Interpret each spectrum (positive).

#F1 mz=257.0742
(257.0740 1000) <precursor>
(239.0634 237)
(125.0710 175) <C6H9N2O+>
(57.0707 159) <C4H9+>
(71.0862 71) <C5H11+>
(69.0706 38) <C5H9+>
(55.0550 35) <C4H7+>
(88.0761 33) <C4H10NO+>
(85.1015 33) <C6H13+>
(108.0448 33) <C6H6NO+>
(95.0860 32) <C7H11+>
(89.0602 32) <C4H9O2+>
(103.0757 24) <C5H11O2+>
(81.0703 21) <C6H9+>
(102.0916 21) <C5H12NO+>
(144.1020 20) <C7H14NO2+>
(227.0635 20)
(85.0290 19) <C4H5O2+>
(83.0862 18) <C6H11+>
(175.0310 16)
(67.0548 16) <C5H7+>
(109.1013 15)
(110.0716 15)
(82.0657 14) <C5H8N+>
(97.1014 13) <C7H13+>
(57.0341 13) <C3H5O+>
(93.0368 12)
(53.0029 12) <C3HO+>
Annotation: Best ion formula, uncertain: C8H14N2NaO6+. (p = 0.53). Eluted at 1.2 min.

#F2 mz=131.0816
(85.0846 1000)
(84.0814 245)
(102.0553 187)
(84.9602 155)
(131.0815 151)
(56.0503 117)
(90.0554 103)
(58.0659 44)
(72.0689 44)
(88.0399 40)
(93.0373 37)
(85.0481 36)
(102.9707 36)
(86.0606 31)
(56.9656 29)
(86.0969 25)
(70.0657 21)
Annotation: The ion is C5H11N2O2+. Eluted at 1.2 min.

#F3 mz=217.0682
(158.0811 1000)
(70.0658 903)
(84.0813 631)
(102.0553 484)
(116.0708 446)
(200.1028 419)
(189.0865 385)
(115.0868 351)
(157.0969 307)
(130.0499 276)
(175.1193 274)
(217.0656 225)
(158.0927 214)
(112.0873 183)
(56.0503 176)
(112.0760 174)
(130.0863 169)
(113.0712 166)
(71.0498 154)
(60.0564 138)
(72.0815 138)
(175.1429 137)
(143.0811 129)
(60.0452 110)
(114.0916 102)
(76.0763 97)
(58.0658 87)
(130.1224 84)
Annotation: Small ions: 113.0712 C5H9N2O+, 112.0760 C6H10NO+, 71.0498 C4H7O+. No formula scored well. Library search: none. Eluted at 1.2 min.

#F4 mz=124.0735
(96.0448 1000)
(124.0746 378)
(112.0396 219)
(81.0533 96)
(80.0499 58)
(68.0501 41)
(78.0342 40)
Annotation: Best ion formula, uncertain: C5H11NNaO+. Another ion of the same compound would help confirm this. Eluted at 1.2 min.

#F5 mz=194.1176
(194.1173 1000) <precursor>
(135.0439 655) <C8H7O2+ loss of C3H9N>
(58.0659 201) <C3H8N+>
(107.0494 69) <C7H7O+ loss of C4H9NO>
(130.0215 30)
(136.0617 25)
Annotation: Tentatively (4-carboxyphenyl)methyl-trimethylazanium, C[N+](C)(C)Cc1ccc(C(=O)O)cc1 (C11H16NO2, [M]+). (p = 0.57). Eluted at 1.3 min.
Structure candidates for C11H16NO2 [M]+, most likely first: (4-carboxyphenyl)methyl-trimethylazanium, C[N+](C)(C)Cc1ccc(C(=O)O)cc1 (0.57); (3-carboxyphenyl)methyl-trimethylazanium, C[N+](C)(C)Cc1cccc(C(=O)O)c1 (0.06); other (0.37)

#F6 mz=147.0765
(84.0449 1000) <C4H6NO+ loss of CH5NO2>
(129.0182 904)
(130.0499 746) <C5H8NO3+ loss of NH3>
(68.9978 571) <C3HO2+ loss of C2H10N2O>
(84.0813 467)
(87.0082 240) <C3H3O3+ loss of C2H8N2>
(130.0862 167)
(102.0553 143) <C4H8NO2+ loss of CH3NO>
(72.0814 128) <C4H10N+ loss of CHNO3>
(102.0916 121)
(58.0659 115) <C3H8N+ loss of C2H3NO3>
(56.0503 106) <C3H6N+ loss of C2H5NO3>
(147.0765 66) <precursor>
(61.0292 65) <C2H5O2+ loss of C3H6N2O>
(101.0712 62) <C4H9N2O+ loss of CH2O2>
(74.0242 53) <C2H4NO2+ loss of C3H7NO>
(74.0607 51) <C3H8NO+ loss of C2H3NO2>
(72.0450 31)
(85.0287 28)
Annotation: [M+H]+ of C5H10N2O3, probably Glutamine, NC(=O)CCC(N)C(=O)O. (p = 0.81). Eluted at 1.3 min.
Structure candidates for C5H10N2O3 [M+H]+, most likely first: Glutamine, NC(=O)CCC(N)C(=O)O (0.81); [(1R)-1,4-diamino-4-oxobutyl] formate, NC(=O)CCC(N)OC=O (0.04); other (0.15)

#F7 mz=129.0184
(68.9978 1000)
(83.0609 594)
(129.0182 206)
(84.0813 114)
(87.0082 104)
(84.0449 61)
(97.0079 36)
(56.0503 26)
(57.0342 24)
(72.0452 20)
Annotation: Neutral losses: C2H2O to 87.0082, C2H4O2 to 68.9978. Small ions: 87.0082 C3H3O3+. No formula scored well. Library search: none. Eluted at 1.3 min.

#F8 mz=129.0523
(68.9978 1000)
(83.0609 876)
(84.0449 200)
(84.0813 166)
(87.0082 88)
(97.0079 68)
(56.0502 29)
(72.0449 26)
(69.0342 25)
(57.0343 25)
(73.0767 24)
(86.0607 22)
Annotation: Small ions: 84.0449 C4H6NO+, 83.0609 C4H7N2+. Commonly read as 84.0449 (glutamate or glutamine fragment), though other structures fit. No formula scored well. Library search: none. Eluted at 1.3 min.

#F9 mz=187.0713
(187.0712 1000) <precursor>
(113.0712 164) <C5H9N2O+ loss of C2H2O3>
(85.0765 126) <C4H9N2+>
(141.0656 87) <C6H9N2O2+ loss of CH2O2>
(175.0312 62)
(131.0814 58) <C5H11N2O2+ loss of C2O2>
(56.0503 43) <C3H6N+>
(130.0497 41) <C5H8NO3+ loss of C2H3NO>
(102.0553 35) <C4H8NO2+ loss of C3H3NO2>
(97.0764 31) <C5H9N2+ loss of C2H2O4>
(169.0608 28) <C7H9N2O3+ loss of H2O>
(142.0737 24)
(139.0389 23)
(169.0361 18)
(166.0255 15)
(84.0451 15) <C4H6NO+>
(56.9654 13)
(58.0657 12) <C3H8N+>
(83.0608 11) <C4H7N2+>
(70.0657 11) <C4H8N+>
(88.0221 10)
(159.0762 10) <C6H11N2O3+ loss of CO>
(123.0804 10)
(134.9620 9)
(118.9675 9)
(81.0703 8) <C6H9+>
(159.1123 8)
(152.0285 7)
Annotation: Ion C7H11N2O4+, likely [M+H]+ of C7H10N2O4; structure open. Likely class: Carboxylic acids and derivatives. (p = 0.89). Eluted at 1.3 min.
Structure candidates for C7H10N2O4 [M+H]+, most likely first: 2-(4-methyl-2,3-dioxopiperazin-1-yl)acetic acid, CN1CCN(CC(=O)O)C(=O)C1=O (0.21); 2-(4-methyl-2,5-dioxopiperazin-1-yl)acetic acid, CN1CC(=O)N(CC(=O)O)CC1=O (0.04); other (0.75)

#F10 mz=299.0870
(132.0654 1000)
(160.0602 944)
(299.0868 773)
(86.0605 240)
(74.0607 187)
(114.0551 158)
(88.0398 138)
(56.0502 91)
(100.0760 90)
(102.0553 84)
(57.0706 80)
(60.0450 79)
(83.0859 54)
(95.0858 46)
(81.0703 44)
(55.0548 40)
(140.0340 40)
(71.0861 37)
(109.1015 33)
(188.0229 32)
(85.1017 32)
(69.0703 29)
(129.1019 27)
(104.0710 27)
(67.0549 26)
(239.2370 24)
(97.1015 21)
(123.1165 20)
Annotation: Small ions: 132.0654 C5H10NO3+, 114.0551 C5H8NO2+, 102.0553 C4H8NO2+, 100.0760 C5H10NO+, 88.0398 C3H6NO2+, 86.0605 C4H8NO+, 83.0859 C6H11+, 74.0607 C3H8NO+, 60.0450 C2H6NO+. No formula scored well. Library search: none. Eluted at 1.4 min.

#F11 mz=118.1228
(72.0814 1000) <C4H10N+ loss of C2H6O>
(55.0550 124) <C4H7+ loss of C2H9NO>
(86.0969 85) <C5H12N+ loss of CH4O>
(118.1228 38) <precursor>
Annotation: Best ion formula, uncertain: C6H16NO+. This scan alone may not settle the call. (p = 0.83). Eluted at 1.4 min.

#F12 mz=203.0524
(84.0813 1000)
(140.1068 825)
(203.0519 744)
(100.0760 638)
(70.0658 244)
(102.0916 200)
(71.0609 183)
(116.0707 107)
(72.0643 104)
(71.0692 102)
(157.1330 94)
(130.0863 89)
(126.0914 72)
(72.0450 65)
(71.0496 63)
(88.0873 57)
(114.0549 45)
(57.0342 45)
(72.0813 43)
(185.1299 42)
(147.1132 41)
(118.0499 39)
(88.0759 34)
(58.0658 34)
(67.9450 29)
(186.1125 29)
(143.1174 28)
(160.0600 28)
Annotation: Small ions: 71.0496 C4H7O+. No formula scored well. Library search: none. Eluted at 1.4 min.

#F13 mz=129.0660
(84.0450 1000) <C4H6NO+ loss of CH3NO>
(83.0609 224) <C4H7N2+ loss of CH2O2>
(129.0658 223) <precursor>
(68.9978 41) <C3HO2+ loss of C2H8N2>
(56.0503 35)
(97.0080 29)
(84.0812 26)
Annotation: Likely Glutamine, NC(=O)CCC(N)C(=O)O or a close isomer (C5H10N2O3, [M+H-H2O]+). Likely class: Carboxylic acids and derivatives. (p = 0.79). Eluted at 1.4 min.
Structure candidates for C5H10N2O3 [M+H-H2O]+, most likely first: Glutamine, NC(=O)CCC(N)C(=O)O (0.43); other (0.57)

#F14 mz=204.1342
(85.0290 1000) <C4H5O2+>
(60.0815 154) <C3H10N+>
(145.0494 130)
(158.1261 127)
(71.0610 90) <C3H7N2+>
(204.1317 90)
(71.0498 83) <C4H7O+>
(134.0811 78) <C5H12NO3+ loss of C3H6N2>
(57.0455 57) <C2H5N2+>
(60.0451 36)
(144.1019 27)
Annotation: Best ion formula, uncertain: C8H18N3O3+. (p = 0.58). Eluted at 1.4 min.

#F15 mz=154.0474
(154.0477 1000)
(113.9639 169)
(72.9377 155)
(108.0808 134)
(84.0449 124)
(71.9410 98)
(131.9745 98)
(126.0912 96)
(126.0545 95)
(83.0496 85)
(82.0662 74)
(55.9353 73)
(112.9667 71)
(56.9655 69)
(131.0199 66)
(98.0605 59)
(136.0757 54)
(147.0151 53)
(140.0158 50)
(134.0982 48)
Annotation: The ion is C5H9NNaO3+. Another ion of the same compound would help confirm this. Eluted at 1.4 min.

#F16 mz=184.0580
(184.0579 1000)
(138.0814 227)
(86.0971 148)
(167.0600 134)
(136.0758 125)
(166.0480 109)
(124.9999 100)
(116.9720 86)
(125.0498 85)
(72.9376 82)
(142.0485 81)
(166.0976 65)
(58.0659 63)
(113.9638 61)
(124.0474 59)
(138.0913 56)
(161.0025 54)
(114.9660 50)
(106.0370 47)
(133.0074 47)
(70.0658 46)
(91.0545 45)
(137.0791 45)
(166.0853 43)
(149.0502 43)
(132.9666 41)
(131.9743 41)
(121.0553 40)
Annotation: Best ion formula, uncertain: C6H11NNaO4+. This scan alone may not settle the call. Eluted at 1.4 min.

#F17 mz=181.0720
(136.0756 1000) <C6H8N4+•>
(165.0545 441) <C7H7N3O2+•>
(123.0442 397)
(119.0493 282)
(147.0439 167) <C7H5N3O+•>
(91.0547 161)
(95.0496 65)
Annotation: Ion C7H9N4O2+, likely [M+H]+ of C7H8N4O2; structure open. This scan alone may not settle the call. (p = 0.85). Eluted at 1.4 min.
Structure candidates for C7H8N4O2 [M+H]+, most likely first: Theophylline, Cn1c(=O)c2[nH]cnc2n(C)c1=O (0.09); 1-methyl-8-methylidene-7,9-dihydro-3H-purine-2,6-dione, C=C1Nc2[nH]c(=O)n(C)c(=O)c2N1 (0.06); 1,9-dimethyl-3H-purine-2,6-dione, Cn1c(=O)[nH]c2c(ncn2C)c1=O (0.04); Paraxanthine, Cn1c(O)nc2ncn(C)c2c1=O (0.04); other (0.77)

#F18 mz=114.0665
(114.0663 1000) <precursor>
(72.0451 188) <C3H6NO+ loss of CH2N2>
(86.0718 127) <C3H8N3+ loss of CO>
(68.0502 112)
(86.0606 87)
(72.9378 82)
(55.0187 46) <C3H3O+ loss of CH5N3>
(90.9482 35)
(60.0451 23) <C2H6NO+ loss of C2H2N2>
(71.0326 16)
(104.0821 15)
(69.0705 12)
(86.0968 10)
(58.0658 8) <C3H8N+ loss of CN2O>
(70.0658 8)
(96.0445 8)
(68.8942 8)
(57.0706 7)
(55.0546 5)
Annotation: The ion is C4H8N3O+. Likely class: Carboxylic acids and derivatives. (p = 0.99). Eluted at 1.4 min.
Structure candidates, most likely first: Creatine, CN(CC(=O)O)C(=N)N as [M+H-H2O]+ (0.30); Creatinine, CN1CC(=O)NC1=N as [M+H]+ (0.04); other (0.66)

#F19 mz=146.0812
(146.0811 1000) <precursor>
(84.0813 581) <C5H10N+ loss of CH2O3>
(119.0493 484)
(91.0547 127)
(128.0706 76) <C6H10NO2+ loss of H2O>
(84.0450 38) <C4H6NO+ loss of C2H6O2>
(100.0761 28) <C5H10NO+ loss of CH2O2>
(118.0654 26)
(130.0498 24) <C5H8NO3+ loss of CH4>
(103.0545 21)
(100.0479 17)
(82.0656 13)
Annotation: Ion C6H12NO3+, likely [M+H]+ of C6H11NO3; structure open. (p = 0.82). Eluted at 1.4 min.

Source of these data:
Source: Homo sapiens
Study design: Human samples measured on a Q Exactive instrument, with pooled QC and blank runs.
Sample metadata: method: Q Exactive
Dataset: data grenoble-08-06-2020-blabla
